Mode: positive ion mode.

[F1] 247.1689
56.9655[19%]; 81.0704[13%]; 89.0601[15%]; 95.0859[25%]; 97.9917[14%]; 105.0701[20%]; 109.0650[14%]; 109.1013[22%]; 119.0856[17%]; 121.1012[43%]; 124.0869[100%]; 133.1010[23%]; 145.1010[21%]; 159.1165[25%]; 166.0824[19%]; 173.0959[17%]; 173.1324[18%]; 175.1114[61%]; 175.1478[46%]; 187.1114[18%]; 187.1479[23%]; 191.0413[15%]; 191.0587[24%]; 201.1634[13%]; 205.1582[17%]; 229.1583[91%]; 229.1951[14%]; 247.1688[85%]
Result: The ion at 124.0869 would be the monomer if this is a proton-bound dimer. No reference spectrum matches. No formula scored well. By mass alone: 173.1324 C13H17+, 159.1165 C12H15+, 145.1010 C11H13+, 133.1010 C10H13+, 121.1012 C9H13+, 119.0856 C9H11+, 109.1013 C8H13+, 109.0650 C7H9O+, 105.0701 C8H9+, 95.0859 C7H11+. Elutes at 41.7 min.

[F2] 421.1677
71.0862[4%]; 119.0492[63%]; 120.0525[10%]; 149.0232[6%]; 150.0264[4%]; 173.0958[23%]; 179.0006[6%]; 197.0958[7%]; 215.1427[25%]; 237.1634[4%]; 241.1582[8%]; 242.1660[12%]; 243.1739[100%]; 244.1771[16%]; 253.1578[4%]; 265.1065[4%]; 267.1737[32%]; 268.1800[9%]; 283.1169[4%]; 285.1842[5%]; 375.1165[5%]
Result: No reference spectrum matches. No formula scored well. Elutes at 41.7 min.

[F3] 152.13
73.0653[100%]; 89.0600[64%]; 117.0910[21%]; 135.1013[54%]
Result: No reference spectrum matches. No formula scored well. Elutes at 41.7 min.

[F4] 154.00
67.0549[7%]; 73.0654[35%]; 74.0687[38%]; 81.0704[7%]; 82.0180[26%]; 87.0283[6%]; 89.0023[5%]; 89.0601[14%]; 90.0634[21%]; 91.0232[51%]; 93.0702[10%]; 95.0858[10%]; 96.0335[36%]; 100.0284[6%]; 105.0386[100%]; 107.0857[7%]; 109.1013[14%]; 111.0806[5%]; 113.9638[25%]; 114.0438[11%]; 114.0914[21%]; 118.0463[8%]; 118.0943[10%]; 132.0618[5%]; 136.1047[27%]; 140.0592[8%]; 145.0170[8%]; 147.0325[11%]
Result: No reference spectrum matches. No formula scored well. Elutes at 41.8 min.

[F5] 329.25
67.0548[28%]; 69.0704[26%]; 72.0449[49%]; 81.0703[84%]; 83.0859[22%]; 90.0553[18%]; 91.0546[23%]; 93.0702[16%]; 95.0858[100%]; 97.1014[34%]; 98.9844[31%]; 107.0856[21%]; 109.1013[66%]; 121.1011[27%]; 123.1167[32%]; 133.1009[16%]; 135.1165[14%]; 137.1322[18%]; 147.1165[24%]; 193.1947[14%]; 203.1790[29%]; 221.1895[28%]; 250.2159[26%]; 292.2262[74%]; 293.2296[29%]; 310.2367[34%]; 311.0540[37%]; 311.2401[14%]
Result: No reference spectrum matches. No formula scored well. By mass alone: 137.1322 C10H17+, 123.1167 C9H15+, 121.1011 C9H13+, 109.1013 C8H13+, 107.0856 C8H11+, 97.1014 C7H13+, 95.0858 C7H11+, 93.0702 C7H9+, 91.0546 C7H7+, 90.0553 C3H8NO2+. Possible markers: 91.0546 (benzyl or tropylium). Elutes at 41.8 min.

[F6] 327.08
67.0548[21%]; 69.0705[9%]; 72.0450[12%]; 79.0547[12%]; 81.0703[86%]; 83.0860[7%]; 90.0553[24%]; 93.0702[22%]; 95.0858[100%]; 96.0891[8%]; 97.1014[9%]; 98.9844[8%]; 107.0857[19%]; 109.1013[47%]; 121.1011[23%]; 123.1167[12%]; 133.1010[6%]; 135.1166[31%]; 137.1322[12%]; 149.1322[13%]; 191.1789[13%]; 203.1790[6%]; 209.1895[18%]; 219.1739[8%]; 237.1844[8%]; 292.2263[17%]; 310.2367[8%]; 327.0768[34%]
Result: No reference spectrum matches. No formula scored well. By mass alone: 123.1167 C9H15+, 121.1011 C9H13+, 109.1013 C8H13+, 107.0857 C8H11+, 97.1014 C7H13+, 95.0858 C7H11+, 93.0702 C7H9+, 90.0553 C3H8NO2+. Elutes at 41.8 min.

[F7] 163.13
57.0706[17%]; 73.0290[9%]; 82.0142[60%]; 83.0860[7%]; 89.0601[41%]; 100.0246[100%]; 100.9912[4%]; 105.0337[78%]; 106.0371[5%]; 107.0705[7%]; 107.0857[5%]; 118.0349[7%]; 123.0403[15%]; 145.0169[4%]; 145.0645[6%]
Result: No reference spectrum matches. No formula scored well. By mass alone: 89.0601 C4H9O2+. Possible markers: 89.0601 (polyethylene glycol unit). Elutes at 41.8 min.

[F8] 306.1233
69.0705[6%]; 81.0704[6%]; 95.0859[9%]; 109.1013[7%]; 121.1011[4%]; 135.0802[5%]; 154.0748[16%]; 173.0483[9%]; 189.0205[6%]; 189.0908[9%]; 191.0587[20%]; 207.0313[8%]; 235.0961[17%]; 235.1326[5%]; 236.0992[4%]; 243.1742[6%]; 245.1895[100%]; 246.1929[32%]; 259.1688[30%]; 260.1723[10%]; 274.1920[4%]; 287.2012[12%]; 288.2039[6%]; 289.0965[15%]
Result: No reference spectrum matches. No formula scored well. By mass alone: 109.1013 C8H13+, 95.0859 C7H11+. Elutes at 41.8 min.

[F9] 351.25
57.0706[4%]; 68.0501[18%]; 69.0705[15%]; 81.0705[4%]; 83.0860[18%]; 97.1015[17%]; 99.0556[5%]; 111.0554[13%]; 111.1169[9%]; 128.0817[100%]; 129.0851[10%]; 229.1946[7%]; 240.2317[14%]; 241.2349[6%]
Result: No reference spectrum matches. No formula scored well. By mass alone: 128.0817 C5H10N3O+, 111.1169 C8H15+, 111.0554 C5H7N2O+, 99.0556 C4H7N2O+, 97.1015 C7H13+. Elutes at 41.9 min.

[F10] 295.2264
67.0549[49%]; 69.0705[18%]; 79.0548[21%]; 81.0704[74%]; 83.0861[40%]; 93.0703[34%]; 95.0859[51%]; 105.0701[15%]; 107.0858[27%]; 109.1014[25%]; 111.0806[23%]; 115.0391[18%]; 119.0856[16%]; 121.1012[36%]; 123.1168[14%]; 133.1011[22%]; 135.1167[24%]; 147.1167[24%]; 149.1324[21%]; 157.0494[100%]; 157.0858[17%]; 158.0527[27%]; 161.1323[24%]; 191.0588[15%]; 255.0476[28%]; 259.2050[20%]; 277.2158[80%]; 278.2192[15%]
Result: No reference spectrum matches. No formula scored well. By mass alone: 161.1323 C12H17+, 157.0858 C8H13O3+, 149.1324 C11H17+, 147.1167 C11H15+, 135.1167 C10H15+, 133.1011 C10H13+, 123.1168 C9H15+, 121.1012 C9H13+, 119.0856 C9H11+, 115.0391 C5H7O3+, 111.0806 C7H11O+, 109.1014 C8H13+, 107.0858 C8H11+, 105.0701 C8H9+. Elutes at 41.9 min.

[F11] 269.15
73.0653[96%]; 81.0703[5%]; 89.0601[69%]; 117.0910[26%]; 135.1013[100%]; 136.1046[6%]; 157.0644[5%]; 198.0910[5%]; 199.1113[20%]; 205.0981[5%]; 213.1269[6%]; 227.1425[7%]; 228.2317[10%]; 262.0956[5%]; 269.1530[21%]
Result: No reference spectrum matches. No formula scored well. By mass alone: 135.1013 C6H15O3+, 117.0910 C6H13O2+, 89.0601 C4H9O2+. Possible markers: 89.0601 (polyethylene glycol unit). Elutes at 41.9 min.

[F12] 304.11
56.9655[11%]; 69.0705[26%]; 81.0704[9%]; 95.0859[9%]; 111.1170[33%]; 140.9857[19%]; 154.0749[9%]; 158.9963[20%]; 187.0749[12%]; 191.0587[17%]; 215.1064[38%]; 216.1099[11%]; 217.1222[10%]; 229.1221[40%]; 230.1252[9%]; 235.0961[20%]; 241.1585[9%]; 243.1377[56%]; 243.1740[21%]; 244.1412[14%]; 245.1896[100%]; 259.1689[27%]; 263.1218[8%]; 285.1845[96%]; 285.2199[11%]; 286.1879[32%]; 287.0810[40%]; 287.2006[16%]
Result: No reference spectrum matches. No formula scored well. By mass alone: 111.1170 C8H15+, 95.0859 C7H11+. Elutes at 41.9 min.

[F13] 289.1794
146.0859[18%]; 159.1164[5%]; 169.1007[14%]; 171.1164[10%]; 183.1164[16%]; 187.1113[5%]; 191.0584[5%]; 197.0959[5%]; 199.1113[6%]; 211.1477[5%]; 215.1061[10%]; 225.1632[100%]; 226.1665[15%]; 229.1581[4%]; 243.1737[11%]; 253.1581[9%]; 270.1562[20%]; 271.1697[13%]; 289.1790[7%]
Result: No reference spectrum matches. No formula scored well. By mass alone: 171.1164 C13H15+, 169.1007 C13H13+. Elutes at 42.0 min.

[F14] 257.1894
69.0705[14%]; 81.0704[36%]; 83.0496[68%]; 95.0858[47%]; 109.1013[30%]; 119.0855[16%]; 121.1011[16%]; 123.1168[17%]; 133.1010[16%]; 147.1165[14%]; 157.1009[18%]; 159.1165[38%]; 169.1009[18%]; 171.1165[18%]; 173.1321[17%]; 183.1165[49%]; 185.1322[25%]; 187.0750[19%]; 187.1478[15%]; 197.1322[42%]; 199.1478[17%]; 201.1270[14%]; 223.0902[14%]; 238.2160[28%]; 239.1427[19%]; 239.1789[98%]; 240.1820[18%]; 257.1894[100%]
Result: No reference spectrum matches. No formula scored well. By mass alone: 173.1321 C13H17+, 171.1165 C13H15+, 169.1009 C13H13+, 159.1165 C12H15+, 157.1009 C12H13+, 147.1165 C11H15+, 133.1010 C10H13+, 123.1168 C9H15+, 121.1011 C9H13+, 119.0855 C9H11+, 109.1013 C8H13+, 95.0858 C7H11+. Elutes at 42.0 min.

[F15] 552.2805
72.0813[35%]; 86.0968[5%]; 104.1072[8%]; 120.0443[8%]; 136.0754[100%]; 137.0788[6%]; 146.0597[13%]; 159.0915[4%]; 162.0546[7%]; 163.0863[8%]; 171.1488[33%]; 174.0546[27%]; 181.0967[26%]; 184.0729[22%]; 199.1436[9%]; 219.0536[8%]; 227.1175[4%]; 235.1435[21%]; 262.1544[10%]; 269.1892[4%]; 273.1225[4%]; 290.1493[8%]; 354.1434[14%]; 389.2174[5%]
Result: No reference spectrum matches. No formula scored well. By mass alone: 171.1488 C9H19N2O+, 136.0754 C8H10NO+, 104.1072 C5H14NO+. Possible markers: 136.0754 (tyrosine immonium). Elutes at 42.0 min.

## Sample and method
Organism or sample type: Aspergillus wentii
MS platform: Q Exactive
Title: FAC-MS A terreus
MassIVE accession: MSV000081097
